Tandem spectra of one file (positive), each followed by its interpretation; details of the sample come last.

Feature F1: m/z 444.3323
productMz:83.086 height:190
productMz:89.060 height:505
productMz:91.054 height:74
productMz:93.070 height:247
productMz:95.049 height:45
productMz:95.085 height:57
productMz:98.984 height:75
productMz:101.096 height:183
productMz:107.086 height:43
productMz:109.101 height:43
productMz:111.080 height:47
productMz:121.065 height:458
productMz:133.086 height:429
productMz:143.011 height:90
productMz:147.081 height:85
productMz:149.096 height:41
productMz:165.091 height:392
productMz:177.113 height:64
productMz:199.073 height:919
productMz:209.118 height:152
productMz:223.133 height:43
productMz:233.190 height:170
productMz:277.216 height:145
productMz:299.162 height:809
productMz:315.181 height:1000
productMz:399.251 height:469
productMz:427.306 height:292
[M+NH4]+ of C24H42O6; a weak lead is CC(C)(C)CC(C)(C)c1ccc(OCCOCCOCCOCCOCCO)cc1 or something close to it. Class: Benzene and substituted derivatives. Eluted at 10.5 min.
Chance of each structure for C24H42O6 [M+NH4]+: CC(C)(C)CC(C)(C)c1ccc(OCCOCCOCCOCCOCCO)cc1 35% | none of these 65%
Fragment ions: 83.086 C6H11+ | 91.054 C7H7+ | 93.070 C7H9+ | 95.049 C6H7O+ | 95.085 C7H11+ | 101.096 C6H13O+ | 107.086 C8H11+ | 109.101 C8H13+ | 111.080 C7H11O+ | 121.065 C8H9O+ | 147.081 C10H11O+ | 149.096 C10H13O+ | 165.091 C10H13O2+ | 209.118 C12H17O3+ | 223.133 C13H19O3+ | 233.190 C16H25O+ | 315.181 C16H27O6+ | 427.306 C24H43O6+ loss of NH3

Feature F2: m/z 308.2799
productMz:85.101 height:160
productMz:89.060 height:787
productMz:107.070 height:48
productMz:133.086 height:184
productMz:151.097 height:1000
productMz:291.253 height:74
[M+NH4]+ of C16H34O4; a weak lead is 2-[2-(2-decoxyethoxy)ethoxy]ethanol, CCCCCCCCCCOCCOCCOCCO or something close to it. Class: Organooxygen compounds. Eluted at 10.4 min.
Chance of each structure for C16H34O4 [M+NH4]+: 2-[2-(2-decoxyethoxy)ethoxy]ethanol, CCCCCCCCCCOCCOCCOCCO 56% | 2-[2-[2-(8-methylnonoxy)ethoxy]ethoxy]ethanol, CC(C)CCCCCCCOCCOCCOCCO 11% | none of these 33%
Fragment ions: 85.101 C6H13+ | 107.070 C4H11O3+ | 151.097 C6H15O4+ | 291.253 C16H35O4+ loss of NH3

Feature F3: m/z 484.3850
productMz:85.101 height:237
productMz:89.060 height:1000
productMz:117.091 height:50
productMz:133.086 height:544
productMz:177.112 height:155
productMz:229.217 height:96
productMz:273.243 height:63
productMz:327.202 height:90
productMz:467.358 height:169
[M+NH4]+ of C24H50O8; a weak lead is CCCCCCCCCCOCCOCCOCCOCCOCCOCCOCCO or something close to it. Eluted at 10.4 min.
Chance of each structure for C24H50O8 [M+NH4]+: CCCCCCCCCCOCCOCCOCCOCCOCCOCCOCCO 66% | none of these 34%
Fragment ions: 85.101 C6H13+ | 89.060 C4H9O2+ | 117.091 C6H13O2+ | 133.086 C6H13O3+ | 177.112 C8H17O4+ | 229.217 C14H29O2+ | 327.202 C14H31O8+ | 467.358 C24H51O8+ loss of NH3

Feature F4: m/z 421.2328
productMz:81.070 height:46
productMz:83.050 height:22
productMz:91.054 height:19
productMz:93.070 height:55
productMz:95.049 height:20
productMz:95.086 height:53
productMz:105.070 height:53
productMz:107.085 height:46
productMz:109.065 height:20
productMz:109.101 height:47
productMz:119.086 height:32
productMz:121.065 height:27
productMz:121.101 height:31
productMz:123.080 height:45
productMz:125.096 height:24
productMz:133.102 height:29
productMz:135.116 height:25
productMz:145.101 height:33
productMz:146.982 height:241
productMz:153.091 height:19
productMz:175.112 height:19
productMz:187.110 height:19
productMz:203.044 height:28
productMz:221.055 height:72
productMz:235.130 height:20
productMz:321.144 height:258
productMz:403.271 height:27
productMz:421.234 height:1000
Likely Tri(butoxyethyl)phosphate, CCCCOCCOP(=O)(OCCOCCCC)OCCOCCCC (C18H39O7P, [M+Na]+). Class: Organic phosphoric acids and derivatives. A better scan would help confirm this. Eluted at 10.5 min.
Chance of each structure for C18H39O7P [M+Na]+: Tri(butoxyethyl)phosphate, CCCCOCCOP(=O)(OCCOCCCC)OCCOCCCC 72% | tris[2-(2-methylpropoxy)ethyl] phosphate, CC(C)COCCOP(=O)(OCCOCC(C)C)OCCOCC(C)C 5% | none of these 23%
Fragment ions: 81.070 C6H9+ | 83.050 C5H7O+ | 91.054 C7H7+ | 93.070 C7H9+ | 95.049 C6H7O+ | 95.086 C7H11+ | 105.070 C8H9+ | 107.085 C8H11+ | 109.065 C7H9O+ | 109.101 C8H13+ | 119.086 C9H11+ | 121.065 C8H9O+ | 121.101 C9H13+ | 123.080 C8H11O+ | 125.096 C8H13O+ | 133.102 C10H13+ | 135.116 C10H15+ | 145.101 C11H13+ | 146.982 C2H5NaO4P+ | 153.091 C9H13O2+ | 175.112 C12H15O+ | 203.044 C6H13NaO4P+ | 221.055 C6H15NaO5P+ | 321.144 C12H27NaO6P+ | 421.234 C18H39NaO7P+ (precursor)

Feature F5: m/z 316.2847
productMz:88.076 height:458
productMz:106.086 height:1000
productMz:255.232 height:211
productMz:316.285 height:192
[M+H]+ of C18H37NO3; a weak lead is N,N-bis(2-hydroxyethyl)tetradecanamide, CCCCCCCCCCCCCC(=O)N(CCO)CCO or something close to it. Class: Fatty Acyls. Eluted at 10.4 min.
Chance of each structure for C18H37NO3 [M+H]+: N,N-bis(2-hydroxyethyl)tetradecanamide, CCCCCCCCCCCCCC(=O)N(CCO)CCO 55% | none of these 45%
Fragment ions: 88.076 C4H10NO+ | 106.086 C4H12NO2+ | 255.232 C16H31O2+ loss of C2H7NO | 316.285 C18H38NO3+ (precursor)

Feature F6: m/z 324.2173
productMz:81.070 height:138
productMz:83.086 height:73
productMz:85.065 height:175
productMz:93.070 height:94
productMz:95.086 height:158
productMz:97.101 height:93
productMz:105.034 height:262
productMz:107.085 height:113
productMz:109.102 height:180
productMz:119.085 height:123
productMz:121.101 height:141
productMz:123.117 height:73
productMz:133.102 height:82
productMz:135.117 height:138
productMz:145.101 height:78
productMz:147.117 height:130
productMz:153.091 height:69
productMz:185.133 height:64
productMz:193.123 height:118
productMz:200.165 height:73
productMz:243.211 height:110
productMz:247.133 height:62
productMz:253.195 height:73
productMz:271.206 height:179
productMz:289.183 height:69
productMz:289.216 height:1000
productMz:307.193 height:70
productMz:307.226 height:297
Ion formula probably C18H30NO4+. The call may need more than this one scan. Eluted at 10.3 min.
Fragment ions: 81.070 C6H9+ | 83.086 C6H11+ | 85.065 C5H9O+ | 93.070 C7H9+ | 95.086 C7H11+ | 97.101 C7H13+ | 105.034 C7H5O+ | 107.085 C8H11+ | 109.102 C8H13+ | 119.085 C9H11+ | 121.101 C9H13+ | 123.117 C9H15+ | 133.102 C10H13+ | 135.117 C10H15+ | 145.101 C11H13+ | 147.117 C11H15+ | 153.091 C9H13O2+ | 193.123 C12H17O2+ | 200.165 C11H22NO2+ | 247.133 C15H19O3+ loss of C3H11NO

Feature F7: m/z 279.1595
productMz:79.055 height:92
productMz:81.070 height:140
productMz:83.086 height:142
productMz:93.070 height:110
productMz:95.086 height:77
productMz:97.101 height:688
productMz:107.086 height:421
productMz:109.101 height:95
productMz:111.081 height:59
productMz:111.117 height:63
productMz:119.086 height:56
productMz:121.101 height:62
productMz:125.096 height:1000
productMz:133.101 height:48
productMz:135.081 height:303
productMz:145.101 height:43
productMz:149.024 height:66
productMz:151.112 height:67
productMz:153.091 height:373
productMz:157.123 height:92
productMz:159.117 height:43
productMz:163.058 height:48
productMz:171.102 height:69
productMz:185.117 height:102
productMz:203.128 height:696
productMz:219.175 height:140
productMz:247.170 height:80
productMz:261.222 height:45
[M+H]+ of C16H22O4; a weak lead is 1-O-methyl 9-O-phenyl nonanedioate, COC(=O)CCCCCCCC(=O)Oc1ccccc1 or something close to it. Eluted at 10.3 min.
Chance of each structure for C16H22O4 [M+H]+: 1-O-methyl 9-O-phenyl nonanedioate, COC(=O)CCCCCCCC(=O)Oc1ccccc1 30% | none of these 70%
Fragment ions: 79.055 C6H7+ | 81.070 C6H9+ | 83.086 C6H11+ | 93.070 C7H9+ | 95.086 C7H11+ | 97.101 C7H13+ | 107.086 C8H11+ | 109.101 C8H13+ | 111.081 C7H11O+ | 111.117 C8H15+ | 119.086 C9H11+ | 121.101 C9H13+ | 125.096 C8H13O+ | 133.101 C10H13+ | 135.081 C9H11O+ | 145.101 C11H13+ | 149.024 C8H5O3+ | 151.112 C10H15O+ | 153.091 C9H13O2+ | 157.123 C9H17O2+ | 159.117 C12H15+ | 171.102 C9H15O3+ | 185.117 C10H17O3+ loss of C6H6O | 203.128 C10H19O4+ loss of C6H4

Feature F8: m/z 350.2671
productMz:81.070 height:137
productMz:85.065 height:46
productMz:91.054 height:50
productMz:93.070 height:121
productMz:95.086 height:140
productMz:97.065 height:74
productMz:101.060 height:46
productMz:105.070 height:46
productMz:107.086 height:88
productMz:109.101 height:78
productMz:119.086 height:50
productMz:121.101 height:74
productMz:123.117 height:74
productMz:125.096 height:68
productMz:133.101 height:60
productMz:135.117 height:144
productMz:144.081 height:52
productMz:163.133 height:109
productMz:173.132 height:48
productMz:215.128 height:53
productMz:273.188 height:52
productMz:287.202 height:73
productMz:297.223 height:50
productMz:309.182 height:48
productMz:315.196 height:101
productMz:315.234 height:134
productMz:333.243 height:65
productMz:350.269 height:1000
Ion formula probably C21H36NO3+. Eluted at 10.3 min.
Fragment ions: 81.070 C6H9+ | 85.065 C5H9O+ | 91.054 C7H7+ | 93.070 C7H9+ | 95.086 C7H11+ | 97.065 C6H9O+ | 101.060 C5H9O2+ | 105.070 C8H9+ | 107.086 C8H11+ | 109.101 C8H13+ | 119.086 C9H11+ | 121.101 C9H13+ | 123.117 C9H15+ | 125.096 C8H13O+ | 133.101 C10H13+ | 135.117 C10H15+ | 144.081 C10H10N+ | 163.133 C8H19O3+ | 173.132 C13H17+ | 297.223 C21H29O+ loss of 2 H2O + NH3 | 333.243 C21H33O3+ loss of NH3 | 350.269 C21H36NO3+ (precursor)

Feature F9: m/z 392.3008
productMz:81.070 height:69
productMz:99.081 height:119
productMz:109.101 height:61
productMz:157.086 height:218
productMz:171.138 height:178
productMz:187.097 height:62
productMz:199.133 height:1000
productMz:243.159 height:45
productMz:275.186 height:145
Likely formula C20H38O6 ([M+NH4]+, ion C20H42NO6+). Eluted at 10.5 min.
Fragment ions: 81.070 C6H9+ | 99.081 C6H11O+ | 109.101 C8H13+ | 157.086 C8H13O3+ | 171.138 C10H19O2+ | 187.097 C9H15O4+ | 199.133 C11H19O3+ | 275.186 C14H27O5+

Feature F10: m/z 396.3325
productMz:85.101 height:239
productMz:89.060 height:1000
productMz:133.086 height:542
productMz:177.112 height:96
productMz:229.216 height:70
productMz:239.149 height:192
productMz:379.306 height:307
[M+NH4]+ of C20H42O6; a weak lead is 2-[2-[2-[2-(2-decoxyethoxy)ethoxy]ethoxy]ethoxy]ethanol, CCCCCCCCCCOCCOCCOCCOCCOCCO or something close to it. Class: Organooxygen compounds. Eluted at 10.4 min.
Chance of each structure for C20H42O6 [M+NH4]+: 2-[2-[2-[2-(2-decoxyethoxy)ethoxy]ethoxy]ethoxy]ethanol, CCCCCCCCCCOCCOCCOCCOCCOCCO 51% | CCCCC(C)CCCCOCCOCCOCCOCCOCCO 6% | CCCCCCC(C)CCOCCOCCOCCOCCOCCO 5% | CC(C)CCCCCCCOCCOCCOCCOCCOCCO 4% | CCCCCC(C)CCCOCCOCCOCCOCCOCCO 4% | none of these 30%
Fragment ions: 85.101 C6H13+ | 89.060 C4H9O2+ | 133.086 C6H13O3+ | 177.112 C8H17O4+ | 239.149 C10H23O6+ | 379.306 C20H43O6+ loss of NH3

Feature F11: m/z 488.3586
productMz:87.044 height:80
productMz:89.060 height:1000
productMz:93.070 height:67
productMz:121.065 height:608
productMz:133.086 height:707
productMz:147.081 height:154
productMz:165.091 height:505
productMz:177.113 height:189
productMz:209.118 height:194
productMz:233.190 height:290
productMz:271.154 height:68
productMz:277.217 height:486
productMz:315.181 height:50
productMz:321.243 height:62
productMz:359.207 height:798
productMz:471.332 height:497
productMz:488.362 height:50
Likely CC(C)(C)CC(C)(C)c1ccc(OCCOCCOCCOCCOCCOCCO)cc1 (C26H46O7, [M+NH4]+). Class: Benzene and substituted derivatives. Eluted at 10.5 min.
Chance of each structure for C26H46O7 [M+NH4]+: CC(C)(C)CC(C)(C)c1ccc(OCCOCCOCCOCCOCCOCCO)cc1 78% | none of these 22%
Fragment ions: 87.044 C4H7O2+ | 93.070 C7H9+ | 121.065 C8H9O+ | 147.081 C10H11O+ | 165.091 C10H13O2+ | 209.118 C12H17O3+ | 233.190 C16H25O+ | 271.154 C14H23O5+ | 315.181 C16H27O6+ | 359.207 C18H31O7+ | 471.332 C26H47O7+ loss of NH3 | 488.362 C26H50NO7+ (precursor)

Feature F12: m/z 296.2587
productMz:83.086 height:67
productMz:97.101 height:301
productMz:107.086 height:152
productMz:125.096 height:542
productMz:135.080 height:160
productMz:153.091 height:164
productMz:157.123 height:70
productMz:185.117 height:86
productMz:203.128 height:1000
Ion formula C18H34NO2+; adduct and structure open. Eluted at 10.3 min.
Fragment ions: 83.086 C6H11+ | 97.101 C7H13+ | 107.086 C8H11+ | 125.096 C8H13O+ | 135.080 C9H11O+ | 153.091 C9H13O2+ | 157.123 C9H17O2+

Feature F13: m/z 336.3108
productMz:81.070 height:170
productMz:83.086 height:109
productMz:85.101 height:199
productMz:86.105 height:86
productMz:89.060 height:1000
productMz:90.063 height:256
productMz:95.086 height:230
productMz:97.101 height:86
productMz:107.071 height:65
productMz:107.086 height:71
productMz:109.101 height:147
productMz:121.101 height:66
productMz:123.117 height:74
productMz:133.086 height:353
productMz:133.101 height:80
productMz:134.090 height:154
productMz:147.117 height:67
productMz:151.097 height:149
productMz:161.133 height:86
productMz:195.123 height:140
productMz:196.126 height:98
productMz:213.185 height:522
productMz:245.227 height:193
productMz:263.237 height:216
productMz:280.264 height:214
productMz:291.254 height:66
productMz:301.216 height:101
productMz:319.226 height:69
[M+NH4]+ of C18H38O4; probably Triethylene Glycol Monododecyl Ether, CCCCCCCCCCCCOCCOCCOCCO or a near isomer. Eluted at 10.5 min.
Chance of each structure for C18H38O4 [M+NH4]+: Triethylene Glycol Monododecyl Ether, CCCCCCCCCCCCOCCOCCOCCO 30% | none of these 70%
Fragment ions: 81.070 C6H9+ | 83.086 C6H11+ | 85.101 C6H13+ | 95.086 C7H11+ | 97.101 C7H13+ | 107.071 C4H11O3+ | 107.086 C8H11+ | 109.101 C8H13+ | 121.101 C9H13+ | 123.117 C9H15+ | 133.101 C10H13+ | 147.117 C11H15+ | 151.097 C6H15O4+ | 161.133 C12H17+ | 291.254 C16H35O4+ loss of C2H7N

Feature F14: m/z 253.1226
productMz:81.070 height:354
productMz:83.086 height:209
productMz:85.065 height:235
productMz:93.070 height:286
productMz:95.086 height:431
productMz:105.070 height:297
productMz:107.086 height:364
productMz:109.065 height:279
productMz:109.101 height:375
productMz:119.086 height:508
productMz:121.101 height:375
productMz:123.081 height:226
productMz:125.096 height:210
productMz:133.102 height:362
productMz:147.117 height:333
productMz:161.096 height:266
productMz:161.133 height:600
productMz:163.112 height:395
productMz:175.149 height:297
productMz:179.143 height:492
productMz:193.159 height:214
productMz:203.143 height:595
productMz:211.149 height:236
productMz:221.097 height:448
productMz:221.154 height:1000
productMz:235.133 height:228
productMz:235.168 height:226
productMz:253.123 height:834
Ion formula C17H17O2+; adduct and structure open. A better scan would help confirm this. Eluted at 10.4 min.
Fragment ions: 81.070 C6H9+ | 83.086 C6H11+ | 85.065 C5H9O+ | 93.070 C7H9+ | 95.086 C7H11+ | 105.070 C8H9+ | 107.086 C8H11+ | 109.065 C7H9O+ | 119.086 C9H11+ | 121.101 C9H13+ | 123.081 C8H11O+ | 133.102 C10H13+ | 161.096 C11H13O+ loss of C6H4O | 221.097 C16H13O+ loss of CH4O | 253.123 C17H17O2+ (precursor)

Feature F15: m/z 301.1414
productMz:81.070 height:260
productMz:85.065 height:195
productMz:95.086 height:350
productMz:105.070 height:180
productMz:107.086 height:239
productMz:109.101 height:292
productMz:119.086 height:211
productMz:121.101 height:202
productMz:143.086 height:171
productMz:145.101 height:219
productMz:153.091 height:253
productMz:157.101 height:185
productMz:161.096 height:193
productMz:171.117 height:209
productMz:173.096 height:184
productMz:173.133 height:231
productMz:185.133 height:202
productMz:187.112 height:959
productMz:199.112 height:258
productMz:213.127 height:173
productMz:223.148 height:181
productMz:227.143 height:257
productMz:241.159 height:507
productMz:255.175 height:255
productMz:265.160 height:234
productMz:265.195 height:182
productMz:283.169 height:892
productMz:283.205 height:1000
Likely formula C16H22O4 ([M+Na]+, ion C16H22NaO4+). Eluted at 10.3 min.
Fragment ions: 81.070 C6H9+ | 85.065 C5H9O+ | 95.086 C7H11+ | 105.070 C8H9+ | 107.086 C8H11+ | 109.101 C8H13+ | 119.086 C9H11+ | 121.101 C9H13+ | 143.086 C11H11+ | 145.101 C11H13+ | 153.091 C9H13O2+ | 157.101 C12H13+ | 161.096 C11H13O+ | 171.117 C13H15+ | 173.096 C12H13O+ | 173.133 C13H17+ | 185.133 C14H17+ | 187.112 C13H15O+ | 199.112 C14H15O+ | 213.127 C15H17O+ loss of CH5NaO3 | 227.143 C16H19O+ loss of H3NaO3

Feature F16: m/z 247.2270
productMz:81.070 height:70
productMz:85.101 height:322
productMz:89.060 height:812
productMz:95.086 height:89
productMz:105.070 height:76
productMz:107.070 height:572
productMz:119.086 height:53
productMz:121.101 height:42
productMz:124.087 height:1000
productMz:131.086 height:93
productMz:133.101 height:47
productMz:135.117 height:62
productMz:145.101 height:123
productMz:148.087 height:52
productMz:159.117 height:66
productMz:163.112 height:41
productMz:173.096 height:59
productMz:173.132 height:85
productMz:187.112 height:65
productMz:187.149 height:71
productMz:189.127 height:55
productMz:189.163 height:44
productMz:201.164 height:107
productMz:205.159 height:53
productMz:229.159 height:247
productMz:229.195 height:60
Likely formula C14H30O3 ([M+H]+, ion C14H31O3+). Eluted at 10.5 min.
Fragment ions: 81.070 C6H9+ | 85.101 C6H13+ | 95.086 C7H11+ | 107.070 C4H11O3+ | 121.101 C9H13+ | 135.117 C10H15+

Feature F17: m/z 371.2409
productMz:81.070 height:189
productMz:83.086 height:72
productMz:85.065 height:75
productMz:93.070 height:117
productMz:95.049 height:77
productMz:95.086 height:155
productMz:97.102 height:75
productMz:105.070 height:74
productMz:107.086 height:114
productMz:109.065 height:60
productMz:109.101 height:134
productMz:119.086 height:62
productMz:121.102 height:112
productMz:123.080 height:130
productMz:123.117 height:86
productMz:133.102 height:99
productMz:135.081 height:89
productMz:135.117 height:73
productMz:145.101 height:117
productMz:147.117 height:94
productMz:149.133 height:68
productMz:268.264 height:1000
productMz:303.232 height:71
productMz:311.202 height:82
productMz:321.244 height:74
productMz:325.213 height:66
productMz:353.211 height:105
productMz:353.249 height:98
By mass alone: 149.133 C11H17+, 147.117 C11H15+, 145.101 C11H13+, 135.117 C10H15+, 135.081 C9H11O+, 133.102 C10H13+, 123.117 C9H15+, 123.080 C8H11O+, 121.102 C9H13+, 119.086 C9H11+, 109.101 C8H13+, 109.065 C7H9O+, 107.086 C8H11+, 105.070 C8H9+, 97.102 C7H13+, 95.086 C7H11+, 95.049 C6H7O+, 93.070 C7H9+, 85.065 C5H9O+, 83.086 C6H11+, 81.070 C6H9+. Eluted at 10.3 min.

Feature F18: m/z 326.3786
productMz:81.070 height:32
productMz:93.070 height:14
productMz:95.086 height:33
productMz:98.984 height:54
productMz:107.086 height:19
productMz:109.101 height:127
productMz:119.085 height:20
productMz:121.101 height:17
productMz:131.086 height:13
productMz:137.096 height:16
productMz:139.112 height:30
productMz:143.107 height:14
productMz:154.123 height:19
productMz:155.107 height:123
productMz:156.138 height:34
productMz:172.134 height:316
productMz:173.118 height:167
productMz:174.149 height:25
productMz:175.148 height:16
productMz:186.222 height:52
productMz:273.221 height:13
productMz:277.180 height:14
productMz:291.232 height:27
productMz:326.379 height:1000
Ion formula probably C22H48N+. The call may need more than this one scan. Eluted at 10.3 min.

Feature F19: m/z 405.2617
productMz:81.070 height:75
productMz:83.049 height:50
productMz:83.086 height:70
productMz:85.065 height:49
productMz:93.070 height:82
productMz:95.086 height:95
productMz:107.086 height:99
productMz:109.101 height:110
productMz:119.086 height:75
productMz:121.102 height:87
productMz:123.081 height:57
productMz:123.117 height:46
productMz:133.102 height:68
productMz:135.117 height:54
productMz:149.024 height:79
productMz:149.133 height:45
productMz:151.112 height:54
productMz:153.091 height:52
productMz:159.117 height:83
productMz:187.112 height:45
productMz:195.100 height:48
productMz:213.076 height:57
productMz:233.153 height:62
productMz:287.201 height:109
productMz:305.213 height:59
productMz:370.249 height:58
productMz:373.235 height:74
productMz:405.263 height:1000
Ion formula probably C22H38NaO5+. Eluted at 10.4 min.
Fragment ions: 81.070 C6H9+ | 83.049 C5H7O+ | 83.086 C6H11+ | 85.065 C5H9O+ | 93.070 C7H9+ | 95.086 C7H11+ | 107.086 C8H11+ | 109.101 C8H13+ | 119.086 C9H11+ | 121.102 C9H13+ | 123.081 C8H11O+ | 123.117 C9H15+ | 133.102 C10H13+ | 135.117 C10H15+ | 149.024 C8H5O3+ | 149.133 C11H17+ | 151.112 C10H15O+ | 153.091 C9H13O2+ | 159.117 C12H15+ | 187.112 C13H15O+ | 195.100 C9H16NaO3+ | 213.076 C10H13O5+ | 233.153 C15H21O2+ | 287.201 C19H27O2+ | 373.235 C21H34NaO4+ loss of CH4O | 405.263 C22H38NaO5+ (precursor)

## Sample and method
Source given for the study: environmental samples
Acquired on: Q Exactive
Sample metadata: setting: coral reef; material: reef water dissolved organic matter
Data set: Moorea2021 Diel PearlJam Recharge
